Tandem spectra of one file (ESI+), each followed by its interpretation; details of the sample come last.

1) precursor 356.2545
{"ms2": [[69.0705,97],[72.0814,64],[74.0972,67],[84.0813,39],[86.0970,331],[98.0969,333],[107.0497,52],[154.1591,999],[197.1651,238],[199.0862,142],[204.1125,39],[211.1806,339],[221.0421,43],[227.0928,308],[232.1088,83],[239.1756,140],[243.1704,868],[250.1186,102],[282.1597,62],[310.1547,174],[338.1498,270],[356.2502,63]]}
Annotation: C18H34N3O4+; most likely C18H33N3O4 as [M+H]+. No structure assigned. Likely class: Carboxylic acids and derivatives. Estimated probability 0.77. RT = 137 s

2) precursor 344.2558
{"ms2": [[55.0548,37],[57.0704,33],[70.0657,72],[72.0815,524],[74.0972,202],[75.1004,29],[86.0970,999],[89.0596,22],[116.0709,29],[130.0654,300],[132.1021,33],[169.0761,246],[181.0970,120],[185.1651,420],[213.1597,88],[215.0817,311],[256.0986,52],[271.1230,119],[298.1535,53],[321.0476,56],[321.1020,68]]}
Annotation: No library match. Formula: undetermined. Small ions: 130.0654 C9H8N+, 86.0970 C5H12N+, 70.0657 C4H8N+. Commonly read as 130.0654 (indole methylene), 86.0970 (leucine or isoleucine immonium), though other structures fit. RT = 111 s

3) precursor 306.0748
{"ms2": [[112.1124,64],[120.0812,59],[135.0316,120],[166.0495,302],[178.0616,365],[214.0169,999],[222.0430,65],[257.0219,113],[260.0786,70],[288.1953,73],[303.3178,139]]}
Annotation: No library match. Formula: undetermined. Small ions: 120.0812 C8H10N+, 112.1124 C7H14N+. RT = 132 s

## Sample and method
Species: Bacillus subtilis
Treatment: asulam
Project: ChemProp2-Xenobiotic Metabolism
Tags: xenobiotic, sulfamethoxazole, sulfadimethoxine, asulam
